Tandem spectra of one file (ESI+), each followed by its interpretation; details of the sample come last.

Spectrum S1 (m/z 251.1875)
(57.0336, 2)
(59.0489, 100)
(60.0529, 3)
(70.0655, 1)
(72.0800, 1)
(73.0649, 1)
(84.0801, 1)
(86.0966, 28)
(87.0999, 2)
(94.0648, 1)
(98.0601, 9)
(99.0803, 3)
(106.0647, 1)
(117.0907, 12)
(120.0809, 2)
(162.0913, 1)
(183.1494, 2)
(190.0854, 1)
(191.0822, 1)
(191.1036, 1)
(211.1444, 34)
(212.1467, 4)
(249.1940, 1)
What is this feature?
Low-mass fragments fit 86.0966 C5H12N+, 59.0489 C3H7O+. Retention time: 1012 s.

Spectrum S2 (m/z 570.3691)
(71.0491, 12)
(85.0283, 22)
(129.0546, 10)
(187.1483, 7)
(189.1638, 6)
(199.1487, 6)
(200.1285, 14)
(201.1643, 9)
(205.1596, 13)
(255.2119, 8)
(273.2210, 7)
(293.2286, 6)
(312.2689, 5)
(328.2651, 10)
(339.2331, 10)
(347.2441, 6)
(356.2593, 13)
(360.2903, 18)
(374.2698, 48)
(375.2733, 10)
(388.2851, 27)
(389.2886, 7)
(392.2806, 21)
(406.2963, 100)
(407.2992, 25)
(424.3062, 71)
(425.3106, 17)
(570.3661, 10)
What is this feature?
[M+H]+ of C30H51NO9; a weak lead is Brasilicardin C, COC(CC1C(C)=CCC2C1(C)CCC1C(C)(C)C(O)C(OC3OC(C)C(O)C(O)C3O)CC12C)C(N)C(=O)O or something close to it. (p = 0.50). Retention time: 1034 s.
Peaks: 71.0491 C4H7O+; 85.0283 C4H5O2+; 129.0546 C6H9O3+; 187.1483 C14H19+; 189.1638 C14H21+; 199.1487 C15H19+; 200.1285 C10H18NO3+; 201.1643 C15H21+; 205.1596 C14H21O+; 255.2119 C19H27+; 273.2210 C19H29O+; 293.2286 C22H29+; 312.2689 C22H34N+; 328.2651 C22H34NO+; 347.2441 C18H35O6+; 360.2903 C23H38NO2+; 374.2698 C23H36NO3+ (C7H16O6 lost); 388.2851 C24H38NO3+ (C6H14O6 lost); 392.2806 C23H38NO4+ (C7H14O5 lost); 406.2963 C24H40NO4+ (C6H12O5 lost); 424.3062 C24H42NO5+ (C6H10O4 lost); 570.3661 C30H52NO9+ precursor

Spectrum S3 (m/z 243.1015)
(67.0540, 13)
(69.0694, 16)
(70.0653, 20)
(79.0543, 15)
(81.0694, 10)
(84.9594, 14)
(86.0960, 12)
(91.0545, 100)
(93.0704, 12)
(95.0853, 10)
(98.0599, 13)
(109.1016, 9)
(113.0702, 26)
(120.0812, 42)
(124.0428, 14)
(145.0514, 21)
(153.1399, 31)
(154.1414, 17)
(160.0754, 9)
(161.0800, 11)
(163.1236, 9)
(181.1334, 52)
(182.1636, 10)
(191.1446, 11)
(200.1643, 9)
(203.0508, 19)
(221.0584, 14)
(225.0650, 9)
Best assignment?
Low-mass fragments fit 120.0812 C8H10N+, 109.1016 C8H13+, 95.0853 C7H11+, 93.0704 C7H9+, 91.0545 C7H7+, 86.0960 C5H12N+, 81.0694 C6H9+, 79.0543 C6H7+, 70.0653 C4H8N+, 69.0694 C5H9+, 67.0540 C5H7+. Retention time: 1060 s.

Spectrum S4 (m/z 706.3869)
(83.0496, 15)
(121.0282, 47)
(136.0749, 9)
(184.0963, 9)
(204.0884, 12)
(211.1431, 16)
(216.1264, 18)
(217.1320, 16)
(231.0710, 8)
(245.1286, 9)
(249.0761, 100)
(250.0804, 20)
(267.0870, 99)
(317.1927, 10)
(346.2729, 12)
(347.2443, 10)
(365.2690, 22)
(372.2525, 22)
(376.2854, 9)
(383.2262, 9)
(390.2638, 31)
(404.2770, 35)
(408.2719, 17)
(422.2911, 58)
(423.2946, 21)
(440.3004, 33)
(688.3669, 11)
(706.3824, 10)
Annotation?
Precursor loses H2O to 688.3669. Retention time: 1023 s.

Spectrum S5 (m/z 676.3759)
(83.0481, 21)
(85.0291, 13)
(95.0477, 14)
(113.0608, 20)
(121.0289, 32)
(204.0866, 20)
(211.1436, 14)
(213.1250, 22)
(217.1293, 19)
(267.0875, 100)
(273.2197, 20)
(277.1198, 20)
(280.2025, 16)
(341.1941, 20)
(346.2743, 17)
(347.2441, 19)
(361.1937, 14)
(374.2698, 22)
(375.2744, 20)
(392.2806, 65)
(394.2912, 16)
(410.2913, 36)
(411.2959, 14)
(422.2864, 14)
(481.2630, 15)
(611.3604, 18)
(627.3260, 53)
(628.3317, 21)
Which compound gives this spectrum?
Low-mass fragments fit 113.0608 C6H9O2+, 85.0291 C4H5O2+. Retention time: 1027 s.

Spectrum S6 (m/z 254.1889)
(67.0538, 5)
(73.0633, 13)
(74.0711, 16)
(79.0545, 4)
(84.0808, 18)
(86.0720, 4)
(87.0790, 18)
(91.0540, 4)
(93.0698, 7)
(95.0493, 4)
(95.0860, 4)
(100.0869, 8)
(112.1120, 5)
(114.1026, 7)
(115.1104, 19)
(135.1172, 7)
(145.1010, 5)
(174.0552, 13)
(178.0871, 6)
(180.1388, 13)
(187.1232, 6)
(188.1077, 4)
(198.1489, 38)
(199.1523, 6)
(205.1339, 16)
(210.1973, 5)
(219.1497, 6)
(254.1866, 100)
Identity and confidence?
Precursor loses H2O + NH3 to 219.1497, CO2 to 210.1973. Low-mass fragments fit 145.1010 C11H13+, 135.1172 C10H15+, 112.1120 C7H14N+, 95.0860 C7H11+, 93.0698 C7H9+, 91.0540 C7H7+, 84.0808 C5H10N+, 79.0545 C6H7+, 67.0538 C5H7+. Candidate ion formulas, none certain: C13H24N3O2+ 0.19. Retention time: 1060 s.

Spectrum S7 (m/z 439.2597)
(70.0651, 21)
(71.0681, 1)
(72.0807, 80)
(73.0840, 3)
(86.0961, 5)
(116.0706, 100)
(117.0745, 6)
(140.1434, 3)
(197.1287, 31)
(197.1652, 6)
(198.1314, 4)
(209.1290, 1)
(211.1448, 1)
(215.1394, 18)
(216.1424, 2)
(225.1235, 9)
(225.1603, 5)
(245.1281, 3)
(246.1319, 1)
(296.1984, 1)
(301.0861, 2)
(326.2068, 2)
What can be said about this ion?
Low-mass fragments fit 116.0706 C5H10NO2+, 86.0961 C5H12N+, 72.0807 C4H10N+, 70.0651 C4H8N+. Candidate ion formulas, none certain: C21H35N4O6+ 0.09. Retention time: 1003 s.

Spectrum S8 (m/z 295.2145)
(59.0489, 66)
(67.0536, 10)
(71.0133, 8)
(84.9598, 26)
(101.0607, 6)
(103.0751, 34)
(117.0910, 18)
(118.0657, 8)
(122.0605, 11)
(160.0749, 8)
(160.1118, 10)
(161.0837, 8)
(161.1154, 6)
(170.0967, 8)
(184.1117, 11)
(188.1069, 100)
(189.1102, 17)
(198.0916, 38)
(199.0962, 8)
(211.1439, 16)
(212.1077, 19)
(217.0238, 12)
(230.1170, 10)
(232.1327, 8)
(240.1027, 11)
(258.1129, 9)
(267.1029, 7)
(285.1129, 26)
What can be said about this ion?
Low-mass fragments fit 160.1118 C11H14N+, 118.0657 C8H8N+, 71.0133 C3H3O2+, 59.0489 C3H7O+. Retention time: 1015 s.

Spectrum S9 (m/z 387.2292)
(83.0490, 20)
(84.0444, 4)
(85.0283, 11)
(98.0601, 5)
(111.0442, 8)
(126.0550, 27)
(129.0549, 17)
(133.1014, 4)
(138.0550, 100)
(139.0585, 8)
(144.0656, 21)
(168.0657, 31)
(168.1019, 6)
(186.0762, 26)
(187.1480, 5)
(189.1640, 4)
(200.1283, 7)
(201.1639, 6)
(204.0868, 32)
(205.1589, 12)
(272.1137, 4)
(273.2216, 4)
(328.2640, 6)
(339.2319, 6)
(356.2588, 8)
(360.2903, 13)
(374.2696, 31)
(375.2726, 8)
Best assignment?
Low-mass fragments fit 144.0656 C6H10NO3+, 85.0283 C4H5O2+. Retention time: 1036 s.

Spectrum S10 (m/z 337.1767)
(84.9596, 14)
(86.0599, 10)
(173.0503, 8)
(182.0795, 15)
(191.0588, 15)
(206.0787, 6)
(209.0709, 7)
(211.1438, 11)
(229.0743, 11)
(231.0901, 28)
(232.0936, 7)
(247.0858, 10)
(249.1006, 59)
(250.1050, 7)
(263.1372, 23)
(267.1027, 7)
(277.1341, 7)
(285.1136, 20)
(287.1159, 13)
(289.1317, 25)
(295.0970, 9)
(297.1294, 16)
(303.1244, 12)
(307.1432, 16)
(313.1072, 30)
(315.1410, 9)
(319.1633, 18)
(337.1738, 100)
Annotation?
Likely metal adduct ion. (p = 0.58). Retention time: 1017 s.

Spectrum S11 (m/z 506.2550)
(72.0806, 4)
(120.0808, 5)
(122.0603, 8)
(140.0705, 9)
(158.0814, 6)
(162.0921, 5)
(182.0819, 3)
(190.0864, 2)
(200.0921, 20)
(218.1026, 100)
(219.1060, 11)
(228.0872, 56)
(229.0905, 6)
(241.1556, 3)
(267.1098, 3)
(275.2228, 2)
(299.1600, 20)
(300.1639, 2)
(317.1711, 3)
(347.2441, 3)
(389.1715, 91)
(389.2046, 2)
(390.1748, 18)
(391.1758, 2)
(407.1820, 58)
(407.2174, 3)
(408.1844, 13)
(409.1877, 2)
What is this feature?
[M+H]+ of C25H35N3O8; a weak lead is Detoxin C1, CC(=O)NC(Cc1ccccc1)C(=O)OC(CC(=O)O)C1C(OC(C)=O)CCN1C(=O)C(N)C(C)C or something close to it. Likely class: Peptidomimetics. (p = 0.52). Retention time: 1001 s.
Structure candidates for C25H35N3O8 [M+H]+, most likely first: Detoxin C1, CC(=O)NC(Cc1ccccc1)C(=O)OC(CC(=O)O)C1C(OC(C)=O)CCN1C(=O)C(N)C(C)C: 0.42; not listed: 0.58
Peaks: 72.0806 C4H10N+; 120.0808 C8H10N+; 122.0603 C7H8NO+; 140.0705 C7H10NO2+; 158.0814 C7H12NO3+; 162.0921 C10H12NO+; 200.0921 C9H14NO4+; 218.1026 C9H16NO5+; 228.0872 C10H14NO5+; 299.1600 C14H23N2O5+; 389.1715 C20H25N2O6+ (C5H11NO2 lost); 407.1820 C20H27N2O7+ (C5H9NO lost)

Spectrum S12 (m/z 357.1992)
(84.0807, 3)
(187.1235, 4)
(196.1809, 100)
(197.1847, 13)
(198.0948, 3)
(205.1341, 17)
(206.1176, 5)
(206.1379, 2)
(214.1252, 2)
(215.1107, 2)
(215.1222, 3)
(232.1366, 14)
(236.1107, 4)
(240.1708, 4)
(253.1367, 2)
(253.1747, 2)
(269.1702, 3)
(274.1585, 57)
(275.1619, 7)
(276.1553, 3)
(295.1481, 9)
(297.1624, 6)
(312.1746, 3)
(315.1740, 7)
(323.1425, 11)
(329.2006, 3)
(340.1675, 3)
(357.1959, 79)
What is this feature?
Candidate ion formulas, none certain: C16H29N4O3S+ 0.29. Retention time: 1022 s.

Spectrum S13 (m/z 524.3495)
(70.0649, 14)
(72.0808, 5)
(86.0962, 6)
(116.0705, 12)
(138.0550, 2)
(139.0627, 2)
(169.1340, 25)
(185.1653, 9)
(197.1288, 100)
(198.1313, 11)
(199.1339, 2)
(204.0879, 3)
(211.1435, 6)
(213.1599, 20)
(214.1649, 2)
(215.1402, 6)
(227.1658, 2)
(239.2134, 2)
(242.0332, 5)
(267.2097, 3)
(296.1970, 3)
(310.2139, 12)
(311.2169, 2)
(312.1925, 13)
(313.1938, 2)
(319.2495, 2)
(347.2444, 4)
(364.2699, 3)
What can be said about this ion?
[M+H]+ of C26H45N5O6; a weak lead is CC(C)CC(NC(=O)C(N)C(C)C)C(=O)N1CCCC1C(=O)NC(C(=O)N1CCCC1C(=O)O)C(C)C or something close to it. Likely class: Polypeptides. (p = 0.58). Retention time: 1037 s.
Structure candidates for C26H45N5O6 [M+H]+, most likely first: CC(C)CC(NC(=O)C(N)C(C)C)C(=O)N1CCCC1C(=O)NC(C(=O)N1CCCC1C(=O)O)C(C)C: 0.58; CCC(C)C(NC(=O)C(N)C(C)C)C(=O)N1CCCC1C(=O)NC(C(=O)N1CCCC1C(=O)O)C(C)C (in silico): 0.03; not listed: 0.39
Peaks: 70.0649 C4H8N+; 72.0808 C4H10N+; 86.0962 C5H12N+; 116.0705 C5H10NO2+; 169.1340 C9H17N2O+; 185.1653 C10H21N2O+; 197.1288 C10H17N2O2+; 211.1435 C11H19N2O2+; 213.1599 C11H21N2O2+; 215.1402 C10H19N2O3+; 310.2139 C16H28N3O3+; 312.1925 C15H26N3O4+

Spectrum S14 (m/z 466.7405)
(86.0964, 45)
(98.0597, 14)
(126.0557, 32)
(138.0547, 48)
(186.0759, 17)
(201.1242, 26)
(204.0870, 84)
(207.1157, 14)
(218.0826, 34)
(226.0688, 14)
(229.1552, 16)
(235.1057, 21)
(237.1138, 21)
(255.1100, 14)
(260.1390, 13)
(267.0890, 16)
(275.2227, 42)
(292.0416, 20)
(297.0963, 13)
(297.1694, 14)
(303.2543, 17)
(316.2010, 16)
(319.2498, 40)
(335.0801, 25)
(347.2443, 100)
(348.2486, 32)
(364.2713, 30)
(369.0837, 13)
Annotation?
Low-mass fragments fit 126.0557 C6H8NO2+, 86.0964 C5H12N+. Retention time: 1028 s.

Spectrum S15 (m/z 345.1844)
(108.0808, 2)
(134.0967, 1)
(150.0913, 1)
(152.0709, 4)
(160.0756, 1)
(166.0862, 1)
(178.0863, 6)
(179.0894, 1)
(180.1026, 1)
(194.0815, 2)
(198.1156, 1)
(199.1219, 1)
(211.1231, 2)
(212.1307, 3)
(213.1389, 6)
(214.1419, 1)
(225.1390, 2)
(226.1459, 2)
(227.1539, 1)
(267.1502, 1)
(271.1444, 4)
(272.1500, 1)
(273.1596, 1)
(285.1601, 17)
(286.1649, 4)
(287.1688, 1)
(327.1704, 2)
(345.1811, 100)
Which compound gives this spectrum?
Tentatively CC1=NC(=Cc2[nH]c(C)c(CCC(=O)O)c2C)C(C)=C1CCC(=O)O (C19H24N2O4, [M+H]+). Likely class: Tetrapyrroles and derivatives. (p = 0.54). Retention time: 1049 s.
Structure candidates for C19H24N2O4 [M+H]+, most likely first: CC1=NC(=Cc2[nH]c(C)c(CCC(=O)O)c2C)C(C)=C1CCC(=O)O: 0.54; CC1=NC(=Cc2[nH]c(C)c(CCC(=O)O)c2C)C(CCC(=O)O)=C1C (in silico): 0.03; not listed: 0.43
Peaks: 108.0808 C7H10N+; 134.0967 C9H12N+; 150.0913 C9H12NO+ (C10H13NO3 lost); 152.0709 C8H10NO2+ (C11H15NO2 lost); 160.0756 C10H10NO+ (C9H15NO3 lost); 166.0862 C9H12NO2+ (C10H13NO2 lost); 178.0863 C10H12NO2+ (C9H13NO2 lost); 180.1026 C10H14NO2+ (C9H11NO2 lost); 194.0815 C10H12NO3+ (C9H13NO lost); 211.1231 C14H15N2+ (C5H10O4 lost); 212.1307 C14H16N2+•; 213.1389 C14H17N2+ (C5H8O4 lost); 225.1390 C15H17N2+ (C4H8O4 lost); 227.1539 C15H19N2+ (C4H6O4 lost); 267.1502 C17H19N2O+ (C2H6O3 lost); 271.1444 C16H19N2O2+ (C3H6O2 lost); 273.1596 C16H21N2O2+ (C3H4O2 lost); 285.1601 C17H21N2O2+ (C2H4O2 lost); 327.1704 C19H23N2O3+ (H2O lost); 345.1811 C19H25N2O4+ precursor

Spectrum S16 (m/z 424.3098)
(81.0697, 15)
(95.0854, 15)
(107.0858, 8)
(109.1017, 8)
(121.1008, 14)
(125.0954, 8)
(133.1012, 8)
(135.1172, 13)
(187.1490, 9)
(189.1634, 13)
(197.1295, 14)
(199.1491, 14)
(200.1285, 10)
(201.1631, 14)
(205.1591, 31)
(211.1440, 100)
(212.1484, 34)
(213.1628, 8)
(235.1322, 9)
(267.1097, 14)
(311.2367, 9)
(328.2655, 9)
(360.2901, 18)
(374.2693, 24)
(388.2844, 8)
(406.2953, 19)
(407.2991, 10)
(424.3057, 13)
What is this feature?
Best ion formula, uncertain: C24H42NO5+. (p = 0.88). Retention time: 1009 s.
Peaks: 81.0697 C6H9+; 95.0854 C7H11+; 107.0858 C8H11+; 109.1017 C8H13+; 121.1008 C9H13+; 125.0954 C8H13O+; 133.1012 C10H13+; 135.1172 C10H15+; 187.1490 C14H19+; 189.1634 C14H21+; 199.1491 C15H19+; 200.1285 C10H18NO3+; 201.1631 C15H21+; 205.1591 C14H21O+; 213.1628 C16H21+; 235.1322 C14H19O3+ (C10H23NO2 lost); 311.2367 C22H31O+ (C2H11NO4 lost); 328.2655 C22H34NO+ (C2H8O4 lost); 360.2901 C23H38NO2+ (CH2O2 + H2O lost); 374.2693 C23H36NO3+ (CH6O2 lost); 388.2844 C24H38NO3+ (2 H2O lost); 406.2953 C24H40NO4+ (H2O lost); 424.3057 C24H42NO5+ precursor

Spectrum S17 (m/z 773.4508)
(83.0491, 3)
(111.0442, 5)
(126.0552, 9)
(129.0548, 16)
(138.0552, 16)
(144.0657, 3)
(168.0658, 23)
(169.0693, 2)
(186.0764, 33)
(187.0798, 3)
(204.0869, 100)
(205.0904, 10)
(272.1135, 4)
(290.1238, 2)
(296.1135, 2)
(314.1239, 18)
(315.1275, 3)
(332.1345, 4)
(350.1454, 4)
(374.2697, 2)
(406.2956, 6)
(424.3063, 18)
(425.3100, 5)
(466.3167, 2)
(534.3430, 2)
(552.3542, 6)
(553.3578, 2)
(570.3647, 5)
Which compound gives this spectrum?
Ion C38H65N2O14+, likely [M+H]+ of C38H64N2O14; structure open. (p = 0.78). Retention time: 1032 s.
Peaks: 111.0442 C6H7O2+; 126.0552 C6H8NO2+; 129.0548 C6H9O3+; 138.0552 C7H8NO2+; 168.0658 C8H10NO3+; 186.0764 C8H12NO4+; 204.0869 C8H14NO5+; 314.1239 C14H20NO7+; 332.1345 C14H22NO8+; 406.2956 C24H40NO4+; 424.3063 C24H42NO5+; 552.3542 C30H50NO8+; 570.3647 C30H52NO9+

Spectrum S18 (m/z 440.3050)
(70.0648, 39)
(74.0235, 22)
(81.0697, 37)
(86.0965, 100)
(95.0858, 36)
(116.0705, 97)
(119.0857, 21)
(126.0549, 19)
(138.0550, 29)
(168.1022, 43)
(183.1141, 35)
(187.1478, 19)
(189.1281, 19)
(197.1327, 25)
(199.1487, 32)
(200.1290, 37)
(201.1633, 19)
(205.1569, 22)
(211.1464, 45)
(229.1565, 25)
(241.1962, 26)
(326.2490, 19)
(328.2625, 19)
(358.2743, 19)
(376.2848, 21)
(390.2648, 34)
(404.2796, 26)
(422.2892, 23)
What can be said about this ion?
Best ion formula, uncertain: C24H42NO6+. (p = 0.77). Retention time: 1023 s.
Peaks: 70.0648 C4H8N+; 74.0235 C2H4NO2+; 81.0697 C6H9+; 86.0965 C5H12N+; 95.0858 C7H11+; 116.0705 C5H10NO2+; 119.0857 C9H11+; 126.0549 C6H8NO2+; 138.0550 C7H8NO2+; 168.1022 C9H14NO2+; 187.1478 C14H19+; 189.1281 C13H17O+; 197.1327 C15H17+; 199.1487 C15H19+; 200.1290 C10H18NO3+; 201.1633 C15H21+; 241.1962 C18H25+ (C6H17NO6 lost); 326.2490 C22H32NO+ (C2H10O5 lost); 328.2625 C22H34NO+ (C2H8O5 lost); 358.2743 C23H36NO2+ (CH6O4 lost); 376.2848 C23H38NO3+ (CH2O2 + H2O lost); 390.2648 C23H36NO4+ (CH6O2 lost); 404.2796 C24H38NO4+ (2 H2O lost); 422.2892 C24H40NO5+ (H2O lost)

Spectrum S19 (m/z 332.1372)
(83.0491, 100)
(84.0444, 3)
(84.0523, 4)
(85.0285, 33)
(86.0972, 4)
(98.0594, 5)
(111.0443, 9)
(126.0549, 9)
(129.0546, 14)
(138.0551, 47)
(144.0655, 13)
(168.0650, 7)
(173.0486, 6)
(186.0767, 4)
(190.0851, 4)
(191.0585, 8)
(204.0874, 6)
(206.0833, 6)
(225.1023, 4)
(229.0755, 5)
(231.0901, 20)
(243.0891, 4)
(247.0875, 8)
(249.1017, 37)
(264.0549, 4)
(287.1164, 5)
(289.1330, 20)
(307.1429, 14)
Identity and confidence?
Precursor loses C8H13NO5 to 129.0546. Low-mass fragments fit 144.0655 C6H10NO3+, 85.0285 C4H5O2+. Retention time: 1034 s.

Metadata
Species: Nocardia
MS platform: maXis
Preparation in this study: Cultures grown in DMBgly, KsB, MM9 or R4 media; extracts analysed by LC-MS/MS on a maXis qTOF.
Strain: IFM0406
Medium: MM9
Title: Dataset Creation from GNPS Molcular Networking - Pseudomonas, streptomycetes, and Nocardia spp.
